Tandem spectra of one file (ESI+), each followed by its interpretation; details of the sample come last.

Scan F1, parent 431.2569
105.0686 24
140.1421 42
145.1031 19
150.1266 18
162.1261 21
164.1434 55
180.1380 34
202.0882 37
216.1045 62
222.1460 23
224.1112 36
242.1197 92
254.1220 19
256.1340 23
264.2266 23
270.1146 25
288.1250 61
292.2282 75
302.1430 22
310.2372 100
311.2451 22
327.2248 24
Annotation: Fragments with one fitting formula: 140.1421 C9H18N+. Retention 400 s.

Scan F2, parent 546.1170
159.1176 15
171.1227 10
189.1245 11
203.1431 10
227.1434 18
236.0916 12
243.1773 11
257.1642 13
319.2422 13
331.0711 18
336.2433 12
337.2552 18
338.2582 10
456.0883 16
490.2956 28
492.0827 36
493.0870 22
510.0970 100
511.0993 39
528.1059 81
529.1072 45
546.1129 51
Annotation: Ion C27H20N3O10+, likely [M+H]+ of C27H19N3O10; structure open. This scan alone may not settle the call. (p = 0.88). Retention 430 s.
Annotated peaks: m/z 546.1129 C27H20N3O10+ (precursor) | m/z 528.1059 C27H18N3O9+ loss of H2O | m/z 510.0970 C27H16N3O8+ loss of 2 H2O | m/z 493.0870 C24H17N2O10+ loss of C3H3N | m/z 492.0827 C27H14N3O7+ loss of 3 H2O | m/z 456.0883 C24H14N3O7+ loss of C3H6O3 | m/z 331.0711 C19H11N2O4+

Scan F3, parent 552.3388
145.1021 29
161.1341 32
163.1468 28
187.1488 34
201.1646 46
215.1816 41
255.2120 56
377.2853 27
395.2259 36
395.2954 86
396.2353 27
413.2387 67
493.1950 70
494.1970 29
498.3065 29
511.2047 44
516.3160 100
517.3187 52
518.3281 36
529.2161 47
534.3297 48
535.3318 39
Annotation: Ion formula probably C30H50NO6S+. (p = 0.87). Retention 428 s.
Annotated peaks: m/z 534.3297 C30H48NO5S+ loss of H2O | m/z 516.3160 C30H46NO4S+ loss of 2 H2O | m/z 498.3065 C30H44NO3S+ loss of 3 H2O | m/z 413.2387 C22H37O5S+ | m/z 395.2259 C22H35O4S+ | m/z 255.2120 C19H27+ | m/z 201.1646 C15H21+ | m/z 187.1488 C14H19+ | m/z 161.1341 C12H17+ | m/z 145.1021 C11H13+

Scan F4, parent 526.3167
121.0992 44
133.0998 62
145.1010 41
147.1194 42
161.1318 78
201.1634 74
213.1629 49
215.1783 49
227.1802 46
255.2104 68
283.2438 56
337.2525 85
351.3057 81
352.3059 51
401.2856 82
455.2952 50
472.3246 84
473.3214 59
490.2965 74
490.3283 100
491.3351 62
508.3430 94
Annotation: Ion formula probably C31H44NO6+. This ion alone may not settle the call. (p = 0.81). Retention 416 s.
Annotated peaks: m/z 490.2965 C31H40NO4+ loss of 2 H2O | m/z 401.2856 C29H37O+ | m/z 351.3057 C26H39+ | m/z 337.2525 C24H33O+ | m/z 283.2438 C21H31+ | m/z 255.2104 C19H27+ | m/z 227.1802 C17H23+ | m/z 215.1783 C16H23+ | m/z 213.1629 C16H21+ | m/z 201.1634 C15H21+ | m/z 161.1318 C12H17+ | m/z 145.1010 C11H13+

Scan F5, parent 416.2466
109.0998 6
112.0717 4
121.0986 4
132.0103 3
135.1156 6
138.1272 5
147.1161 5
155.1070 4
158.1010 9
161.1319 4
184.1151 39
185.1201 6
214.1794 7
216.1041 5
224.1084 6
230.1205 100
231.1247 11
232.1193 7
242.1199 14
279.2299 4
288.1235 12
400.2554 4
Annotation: Ion formula probably C21H38NO5S+. This scan alone may not settle the call. (p = 0.51). Retention 398 s.
Annotated peaks: m/z 279.2299 C18H31O2+ | m/z 242.1199 C12H20NO2S+ | m/z 232.1193 C10H18NO5+ | m/z 230.1205 C11H20NO2S+ | m/z 224.1084 C15H14NO+ | m/z 214.1794 C12H24NO2+ | m/z 184.1151 C10H18NS+ | m/z 161.1319 C12H17+ | m/z 158.1010 C8H16NS+ | m/z 155.1070 C9H15O2+ | m/z 147.1161 C11H15+ | m/z 138.1272 C9H16N+ | m/z 135.1156 C10H15+ | m/z 109.0998 C8H13+

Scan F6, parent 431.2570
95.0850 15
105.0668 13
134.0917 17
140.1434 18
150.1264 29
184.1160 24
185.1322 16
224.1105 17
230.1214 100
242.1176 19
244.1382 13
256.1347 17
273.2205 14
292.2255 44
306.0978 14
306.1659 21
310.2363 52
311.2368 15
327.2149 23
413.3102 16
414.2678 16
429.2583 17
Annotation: Fragments with one fitting formula: 140.1434 C9H18N+. Retention 396 s.

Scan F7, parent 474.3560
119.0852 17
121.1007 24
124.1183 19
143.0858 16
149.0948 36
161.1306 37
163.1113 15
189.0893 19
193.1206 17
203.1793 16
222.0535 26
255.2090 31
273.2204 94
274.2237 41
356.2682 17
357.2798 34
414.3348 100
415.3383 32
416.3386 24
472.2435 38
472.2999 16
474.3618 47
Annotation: The ion is C29H48NO4+. This scan alone may not settle the call. (p = 0.90). Retention 409 s.
Annotated peaks: m/z 474.3618 C29H48NO4+ (precursor) | m/z 414.3348 C27H44NO2+ loss of C2H4O2 | m/z 357.2798 C24H37O2+ | m/z 273.2204 C19H29O+ | m/z 255.2090 C19H27+ | m/z 203.1793 C15H23+ | m/z 163.1113 C11H15O+ | m/z 149.0948 C10H13O+ | m/z 143.0858 C11H11+ | m/z 121.1007 C9H13+ | m/z 119.0852 C9H11+

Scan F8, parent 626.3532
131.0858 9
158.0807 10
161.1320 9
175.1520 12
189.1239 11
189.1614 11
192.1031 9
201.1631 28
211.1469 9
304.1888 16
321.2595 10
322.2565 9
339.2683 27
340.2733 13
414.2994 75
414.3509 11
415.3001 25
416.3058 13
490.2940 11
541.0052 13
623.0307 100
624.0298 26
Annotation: Ion formula probably C32H52NO11+. Retention 405 s.

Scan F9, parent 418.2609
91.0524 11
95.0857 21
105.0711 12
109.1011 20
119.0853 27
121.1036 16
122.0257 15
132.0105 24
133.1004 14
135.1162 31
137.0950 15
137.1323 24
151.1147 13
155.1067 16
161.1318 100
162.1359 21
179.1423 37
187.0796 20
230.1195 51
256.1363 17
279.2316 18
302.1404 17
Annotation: Ion C21H40NO5S+, likely [M+H]+ of C21H39NO5S; structure open. This scan alone may not settle the call. (p = 0.72). Retention 390 s.
Annotated peaks: m/z 302.1404 C14H24NO4S+ | m/z 279.2316 C18H31O2+ | m/z 256.1363 C13H22NO2S+ | m/z 230.1195 C11H20NO2S+ | m/z 187.0796 C9H15O2S+ | m/z 179.1423 C12H19O+ | m/z 161.1318 C12H17+ | m/z 155.1067 C9H15O2+ | m/z 137.1323 C10H17+ | m/z 137.0950 C9H13O+ | m/z 135.1162 C10H15+ | m/z 133.1004 C10H13+ | m/z 132.0105 C4H6NO2S+ | m/z 119.0853 C9H11+ | m/z 109.1011 C8H13+ | m/z 105.0711 C8H9+ | m/z 95.0857 C7H11+

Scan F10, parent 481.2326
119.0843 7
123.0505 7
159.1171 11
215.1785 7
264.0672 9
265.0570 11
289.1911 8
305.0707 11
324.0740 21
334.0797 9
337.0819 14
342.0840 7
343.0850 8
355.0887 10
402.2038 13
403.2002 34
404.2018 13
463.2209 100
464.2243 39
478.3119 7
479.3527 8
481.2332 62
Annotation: Tentative formulas, best first: C22H33N4O8+ 0.25. Losses from the precursor: H2O to 463.2209. Retention 408 s.

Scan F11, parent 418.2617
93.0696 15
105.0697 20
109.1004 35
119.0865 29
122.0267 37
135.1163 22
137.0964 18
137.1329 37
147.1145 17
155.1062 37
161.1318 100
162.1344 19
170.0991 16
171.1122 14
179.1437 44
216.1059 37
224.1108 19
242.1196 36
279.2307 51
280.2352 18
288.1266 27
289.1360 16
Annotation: Ion formula probably C24H36NO5+. (p = 0.54). Retention 392 s.
Annotated peaks: m/z 288.1266 C16H18NO4+ | m/z 279.2307 C18H31O2+ | m/z 242.1196 C15H16NO2+ | m/z 179.1437 C12H19O+ | m/z 161.1318 C12H17+ | m/z 155.1062 C9H15O2+ | m/z 137.1329 C10H17+ | m/z 137.0964 C9H13O+ | m/z 135.1163 C10H15+ | m/z 119.0865 C9H11+ | m/z 109.1004 C8H13+ | m/z 105.0697 C8H9+ | m/z 93.0696 C7H9+

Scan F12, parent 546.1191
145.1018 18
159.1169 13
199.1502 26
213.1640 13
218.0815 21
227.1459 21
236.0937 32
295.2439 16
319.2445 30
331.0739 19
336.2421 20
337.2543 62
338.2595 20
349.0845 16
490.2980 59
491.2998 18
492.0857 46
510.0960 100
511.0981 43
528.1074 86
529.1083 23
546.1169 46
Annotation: Ion C27H20N3O10+, likely [M+H]+ of C27H19N3O10; structure open. Retention 423 s.

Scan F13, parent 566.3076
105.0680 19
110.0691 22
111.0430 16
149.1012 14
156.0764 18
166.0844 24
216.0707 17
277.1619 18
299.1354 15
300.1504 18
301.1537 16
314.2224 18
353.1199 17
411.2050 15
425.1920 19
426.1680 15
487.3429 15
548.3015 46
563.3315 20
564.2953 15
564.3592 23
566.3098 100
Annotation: Ion C31H45NNaO7+, likely [M+Na]+ of C31H45NO7; structure open. This ion alone may not settle the call. (p = 0.79). Retention 398 s.
Annotated peaks: m/z 566.3098 C31H45NNaO7+ (precursor) | m/z 548.3015 C31H43NNaO6+ loss of H2O | m/z 425.1920 C23H30NaO6+ | m/z 277.1619 C20H21O+ | m/z 166.0844 C7H13NNaO2+

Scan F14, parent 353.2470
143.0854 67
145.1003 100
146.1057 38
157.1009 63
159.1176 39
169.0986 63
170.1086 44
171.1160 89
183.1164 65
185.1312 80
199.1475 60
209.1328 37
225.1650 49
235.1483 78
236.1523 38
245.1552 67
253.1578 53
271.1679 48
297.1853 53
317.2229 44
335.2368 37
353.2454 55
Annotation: The ion is C24H33O2+. This scan alone may not settle the call. (p = 0.98). Retention 395 s.
Annotated peaks: m/z 353.2454 C24H33O2+ (precursor) | m/z 335.2368 C24H31O+ loss of H2O | m/z 297.1853 C20H25O2+ loss of C4H8 | m/z 271.1679 C18H23O2+ loss of C6H10 | m/z 253.1578 C18H21O+ | m/z 245.1552 C16H21O2+ | m/z 235.1483 C18H19+ | m/z 225.1650 C17H21+ | m/z 209.1328 C16H17+ | m/z 199.1475 C15H19+ | m/z 185.1312 C14H17+ | m/z 183.1164 C14H15+ | m/z 171.1160 C13H15+ | m/z 159.1176 C12H15+ | m/z 157.1009 C12H13+ | m/z 145.1003 C11H13+ | m/z 143.0854 C11H11+

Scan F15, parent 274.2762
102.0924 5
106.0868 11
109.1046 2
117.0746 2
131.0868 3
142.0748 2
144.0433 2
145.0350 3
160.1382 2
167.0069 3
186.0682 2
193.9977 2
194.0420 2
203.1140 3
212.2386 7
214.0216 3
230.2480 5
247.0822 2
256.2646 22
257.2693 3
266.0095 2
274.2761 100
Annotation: Ion formula probably C16H36NO2+. (p = 0.86). Retention 424 s.
Annotated peaks: m/z 274.2761 C16H36NO2+ (precursor) | m/z 256.2646 C16H34NO+ loss of H2O | m/z 230.2480 C14H32NO+ loss of C2H4O | m/z 212.2386 C14H30N+ loss of C2H6O2 | m/z 106.0868 C4H12NO2+ | m/z 102.0924 C5H12NO+
Ranked candidates: Palmitic acid, CCCCCCCCCCCCCCCC(=O)O as [M+NH4]+: 0.21 | Lauryldiethanolamine, CCCCCCCCCCCCN(CCO)CCO as [M+H]+: 0.04 | not listed: 0.75

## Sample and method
The study covers: Homo sapiens, Rattus norvegicus
Instrument: maXis
Preparation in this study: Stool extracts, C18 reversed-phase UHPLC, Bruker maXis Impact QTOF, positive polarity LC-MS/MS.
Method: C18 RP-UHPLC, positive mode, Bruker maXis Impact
Material: stool
Dataset: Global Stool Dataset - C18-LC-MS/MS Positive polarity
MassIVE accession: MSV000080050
